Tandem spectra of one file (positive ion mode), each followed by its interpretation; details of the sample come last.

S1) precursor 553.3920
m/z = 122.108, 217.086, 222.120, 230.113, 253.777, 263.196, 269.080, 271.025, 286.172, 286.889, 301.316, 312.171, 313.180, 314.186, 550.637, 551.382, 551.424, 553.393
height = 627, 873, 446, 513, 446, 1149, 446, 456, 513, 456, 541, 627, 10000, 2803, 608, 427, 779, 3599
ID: Ion formula probably C30H58NaO5S+. This scan alone may not settle the call. Confidence 0.66. Eluted at 521 s.
Structure candidates for C30H58O5S [M+Na]+, most likely first: Didodecyl 3,3'-sulphinylbispropionate, CCCCCCCCCCCCOC(=O)CC[S+]([O-])CCC(=O)OCCCCCCCCCCCC (24%); none of these (76%)
Assigned peaks: 553.393 C30H58NaO5S+ (precursor); 313.180 C15H30NaO3S+

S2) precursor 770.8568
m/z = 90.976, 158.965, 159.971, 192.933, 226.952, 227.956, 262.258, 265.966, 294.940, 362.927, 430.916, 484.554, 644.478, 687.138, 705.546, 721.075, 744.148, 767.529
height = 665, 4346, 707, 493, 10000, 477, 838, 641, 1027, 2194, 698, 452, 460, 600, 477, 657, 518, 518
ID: Likely salt cluster ion: C11H7O18F6Na10+. Confidence 0.90. Eluted at 574 s.

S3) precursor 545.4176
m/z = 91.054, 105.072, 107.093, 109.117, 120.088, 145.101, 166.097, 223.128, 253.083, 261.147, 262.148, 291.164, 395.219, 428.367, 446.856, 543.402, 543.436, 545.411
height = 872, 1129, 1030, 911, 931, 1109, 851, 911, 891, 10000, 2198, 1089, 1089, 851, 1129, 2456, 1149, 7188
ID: Small ions: 145.101 C11H13+, 91.054 C7H7+. Eluted at 503 s.

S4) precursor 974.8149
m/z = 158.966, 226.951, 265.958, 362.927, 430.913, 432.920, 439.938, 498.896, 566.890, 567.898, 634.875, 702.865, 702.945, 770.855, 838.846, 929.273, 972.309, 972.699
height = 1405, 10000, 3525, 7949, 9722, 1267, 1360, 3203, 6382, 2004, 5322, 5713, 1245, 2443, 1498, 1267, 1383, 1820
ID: Ion formula probably C63H108NO6+. Much of the strong signal is not assigned to this ion. Eluted at 572 s.

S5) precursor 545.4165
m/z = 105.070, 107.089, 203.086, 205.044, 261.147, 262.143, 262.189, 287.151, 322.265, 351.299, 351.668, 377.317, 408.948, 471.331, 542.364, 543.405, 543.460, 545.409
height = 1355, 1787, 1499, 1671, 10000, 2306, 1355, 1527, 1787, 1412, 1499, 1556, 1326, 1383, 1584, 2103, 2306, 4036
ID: Ion formula probably C32H58NaO5+. This scan alone may not settle the call. Much of the strong signal is not assigned to this ion. Eluted at 503 s.

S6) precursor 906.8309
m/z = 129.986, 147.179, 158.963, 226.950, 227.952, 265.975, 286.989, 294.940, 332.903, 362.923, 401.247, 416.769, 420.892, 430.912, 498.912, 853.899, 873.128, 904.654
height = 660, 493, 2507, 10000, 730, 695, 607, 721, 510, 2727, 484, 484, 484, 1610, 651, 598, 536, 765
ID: Likely salt cluster ion: C13H13O26Na14+. This scan alone may not settle the call. Confidence 0.75. Eluted at 572 s.

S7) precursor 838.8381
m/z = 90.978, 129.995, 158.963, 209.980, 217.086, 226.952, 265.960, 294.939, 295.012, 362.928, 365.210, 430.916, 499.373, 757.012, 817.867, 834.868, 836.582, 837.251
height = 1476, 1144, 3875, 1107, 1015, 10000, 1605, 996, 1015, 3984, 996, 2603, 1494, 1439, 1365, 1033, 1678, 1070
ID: Likely salt cluster ion: C12H8O20F6Na11+. This scan alone may not settle the call. Confidence 0.91. Eluted at 568 s.

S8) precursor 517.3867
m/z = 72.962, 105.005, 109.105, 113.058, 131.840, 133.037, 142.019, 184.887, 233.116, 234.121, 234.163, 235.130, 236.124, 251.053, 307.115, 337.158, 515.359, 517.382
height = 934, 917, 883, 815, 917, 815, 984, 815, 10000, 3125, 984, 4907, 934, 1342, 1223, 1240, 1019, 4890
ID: Likely formula C30H54O5 ([M+Na]+, ion C30H54NaO5+). This scan alone may not settle the call. Confidence 0.82. Eluted at 498 s.
Assigned peaks: 517.382 C30H54NaO5+ (precursor); 235.130 C12H20NaO3+; 113.058 C4H10NaO2+

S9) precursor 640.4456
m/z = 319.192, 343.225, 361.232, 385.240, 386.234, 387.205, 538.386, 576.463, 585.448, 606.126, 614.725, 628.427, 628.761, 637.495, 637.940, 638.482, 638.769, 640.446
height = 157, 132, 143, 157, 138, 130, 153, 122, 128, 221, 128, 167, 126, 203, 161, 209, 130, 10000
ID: Ion formula probably C37H64NNaO4P+. This scan alone may not settle the call. Eluted at 499 s.

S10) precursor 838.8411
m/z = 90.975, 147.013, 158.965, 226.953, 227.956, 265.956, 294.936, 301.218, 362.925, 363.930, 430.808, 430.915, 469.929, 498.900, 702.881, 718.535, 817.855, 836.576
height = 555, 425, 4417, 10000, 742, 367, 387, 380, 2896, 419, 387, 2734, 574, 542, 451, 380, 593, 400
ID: Likely salt cluster ion: C12H12O24Na13+. Confidence 0.71. Eluted at 574 s.

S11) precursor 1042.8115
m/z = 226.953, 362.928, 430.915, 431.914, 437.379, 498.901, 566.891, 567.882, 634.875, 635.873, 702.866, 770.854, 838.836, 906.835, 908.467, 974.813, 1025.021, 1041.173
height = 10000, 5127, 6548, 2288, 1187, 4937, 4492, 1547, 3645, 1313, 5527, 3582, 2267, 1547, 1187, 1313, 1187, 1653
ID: Ion formula probably C64H109NNaO8+. This ion alone may not settle the call. Much of the strong signal is not assigned to this ion. Eluted at 575 s.

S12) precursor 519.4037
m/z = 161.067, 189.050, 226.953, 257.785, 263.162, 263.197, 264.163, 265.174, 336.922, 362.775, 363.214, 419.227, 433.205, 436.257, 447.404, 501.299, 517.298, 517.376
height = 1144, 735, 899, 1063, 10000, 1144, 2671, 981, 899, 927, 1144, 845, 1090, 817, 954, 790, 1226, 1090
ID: Ion formula probably C32H55O5+. This scan alone may not settle the call. Eluted at 524 s.

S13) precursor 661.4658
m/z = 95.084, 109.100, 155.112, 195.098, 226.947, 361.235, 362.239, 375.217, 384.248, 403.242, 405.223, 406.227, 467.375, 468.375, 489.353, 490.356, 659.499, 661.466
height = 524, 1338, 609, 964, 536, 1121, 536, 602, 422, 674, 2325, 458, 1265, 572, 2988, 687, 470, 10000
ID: Ion formula probably C37H66NaO8+. Confidence 0.58. Eluted at 505 s.
Structure candidates for C37H66O8 [M+Na]+, most likely first: Bullatalicin, CCCCCCCCCCC(O)C1CCC(C(O)CCC(O)C2CCC(CCCCCCCC(O)CC3=CC(C)OC3=O)O2)O1 (10%); none of these (90%)
Assigned peaks: 661.466 C37H66NaO8+ (precursor); 489.353 C28H50NaO5+; 467.375 C28H51O5+; 405.223 C21H34NaO6+; 195.098 C9H16NaO3+; 95.084 C7H11+

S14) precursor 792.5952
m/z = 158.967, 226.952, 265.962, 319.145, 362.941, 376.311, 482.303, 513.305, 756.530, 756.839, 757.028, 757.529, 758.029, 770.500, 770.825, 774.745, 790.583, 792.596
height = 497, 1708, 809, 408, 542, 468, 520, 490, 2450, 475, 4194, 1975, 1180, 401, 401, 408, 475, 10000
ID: Ion formula probably C44H83NNaO9+. This ion alone may not settle the call. Much of the strong signal is not assigned to this ion. Eluted at 563 s.

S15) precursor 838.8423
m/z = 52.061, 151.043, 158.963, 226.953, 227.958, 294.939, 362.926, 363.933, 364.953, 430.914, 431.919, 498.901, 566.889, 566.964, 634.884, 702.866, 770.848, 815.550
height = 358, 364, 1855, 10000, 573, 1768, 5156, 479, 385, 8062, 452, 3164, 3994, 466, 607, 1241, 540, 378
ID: Likely salt cluster ion: C12H8O20F6Na11+. Confidence 0.92. Eluted at 575 s.

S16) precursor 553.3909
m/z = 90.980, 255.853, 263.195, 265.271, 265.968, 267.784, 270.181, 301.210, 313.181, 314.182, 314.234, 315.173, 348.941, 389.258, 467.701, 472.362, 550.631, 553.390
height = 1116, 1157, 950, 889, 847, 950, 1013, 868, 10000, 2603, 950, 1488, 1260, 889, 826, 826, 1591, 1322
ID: Ion formula probably C30H58NaO5S+. This scan alone may not settle the call. Confidence 0.66. Eluted at 523 s.
Structure candidates for C30H58O5S [M+Na]+, most likely first: Didodecyl 3,3'-sulphinylbispropionate, CCCCCCCCCCCCOC(=O)CC[S+]([O-])CCC(=O)OCCCCCCCCCCCC (24%); none of these (76%)

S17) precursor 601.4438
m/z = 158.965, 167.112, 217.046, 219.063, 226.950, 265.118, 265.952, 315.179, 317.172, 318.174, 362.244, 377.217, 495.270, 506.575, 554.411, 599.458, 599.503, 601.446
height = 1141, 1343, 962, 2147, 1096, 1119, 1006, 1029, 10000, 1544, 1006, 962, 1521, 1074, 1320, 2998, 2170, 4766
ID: Ion formula probably C37H61O6+. This scan alone may not settle the call. Eluted at 518 s.

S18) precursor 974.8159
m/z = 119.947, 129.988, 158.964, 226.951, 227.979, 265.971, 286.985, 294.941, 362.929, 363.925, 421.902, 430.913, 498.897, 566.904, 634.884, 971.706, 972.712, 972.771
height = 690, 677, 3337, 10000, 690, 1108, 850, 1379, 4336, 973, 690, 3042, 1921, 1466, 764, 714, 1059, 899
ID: Ion formula probably C63H108NO6+. Much of the strong signal is not assigned to this ion. Eluted at 573 s.

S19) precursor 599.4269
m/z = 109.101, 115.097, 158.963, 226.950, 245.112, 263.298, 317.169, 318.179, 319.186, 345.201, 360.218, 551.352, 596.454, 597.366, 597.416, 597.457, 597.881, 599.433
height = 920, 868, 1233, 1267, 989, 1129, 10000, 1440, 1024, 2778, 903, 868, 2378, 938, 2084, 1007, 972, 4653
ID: Ion formula probably C35H60NaO6+. Much of the strong signal is not assigned to this ion. Eluted at 498 s.

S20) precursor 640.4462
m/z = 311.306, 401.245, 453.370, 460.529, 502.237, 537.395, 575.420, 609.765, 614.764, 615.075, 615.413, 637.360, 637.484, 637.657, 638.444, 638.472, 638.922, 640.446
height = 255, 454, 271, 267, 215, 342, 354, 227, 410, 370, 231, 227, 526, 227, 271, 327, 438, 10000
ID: Ion formula probably C37H64NNaO4P+. This scan alone may not settle the call. Eluted at 498 s.

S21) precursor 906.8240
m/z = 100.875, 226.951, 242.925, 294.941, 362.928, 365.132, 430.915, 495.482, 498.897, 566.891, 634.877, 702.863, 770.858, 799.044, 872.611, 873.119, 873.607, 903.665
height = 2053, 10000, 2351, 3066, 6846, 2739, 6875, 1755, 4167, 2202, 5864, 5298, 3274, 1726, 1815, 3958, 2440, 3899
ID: Likely salt cluster ion: C13H13O26Na14+. This scan alone may not settle the call. Confidence 0.84. Eluted at 569 s.

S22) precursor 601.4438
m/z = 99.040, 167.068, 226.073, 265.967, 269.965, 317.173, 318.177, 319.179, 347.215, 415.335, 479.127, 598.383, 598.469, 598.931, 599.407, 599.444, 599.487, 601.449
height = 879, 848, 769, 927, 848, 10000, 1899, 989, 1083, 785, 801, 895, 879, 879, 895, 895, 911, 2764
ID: Ion formula probably C37H61O6+. This scan alone may not settle the call. Confidence 0.81. Eluted at 520 s.
Assigned peaks: 317.173 C19H25O4+

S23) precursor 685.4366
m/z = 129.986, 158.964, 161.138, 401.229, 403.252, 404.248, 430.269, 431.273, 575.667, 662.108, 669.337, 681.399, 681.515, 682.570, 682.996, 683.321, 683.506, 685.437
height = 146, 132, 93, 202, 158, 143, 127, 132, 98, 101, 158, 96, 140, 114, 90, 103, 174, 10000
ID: Composition C42H63NaO4P+; not identified further. This ion alone may not settle the call. Eluted at 516 s.

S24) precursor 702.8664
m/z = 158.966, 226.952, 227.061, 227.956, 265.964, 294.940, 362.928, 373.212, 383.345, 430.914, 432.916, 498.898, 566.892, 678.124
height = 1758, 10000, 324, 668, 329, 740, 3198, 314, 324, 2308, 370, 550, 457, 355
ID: Likely salt cluster ion: C10H6O16F6Na9+. Confidence 0.91. Eluted at 574 s.

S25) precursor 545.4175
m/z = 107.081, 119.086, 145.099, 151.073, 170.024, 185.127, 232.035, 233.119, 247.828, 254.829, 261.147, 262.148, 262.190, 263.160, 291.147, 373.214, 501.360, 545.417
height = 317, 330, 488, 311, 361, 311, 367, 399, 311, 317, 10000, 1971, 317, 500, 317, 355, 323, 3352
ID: Ion formula probably C32H58NaO5+. This scan alone may not settle the call. Confidence 0.78. Eluted at 505 s.
Assigned peaks: 545.417 C32H58NaO5+ (precursor); 263.160 C14H24NaO3+

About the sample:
Study organism: Homo sapiens
MS platform: maXis
Study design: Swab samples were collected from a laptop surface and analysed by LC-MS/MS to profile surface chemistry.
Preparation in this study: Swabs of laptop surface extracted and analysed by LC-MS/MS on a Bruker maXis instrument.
Material: laptop surface swab
Setting: laptop surface
Project: laptop v3
Keywords: Laptop
MassIVE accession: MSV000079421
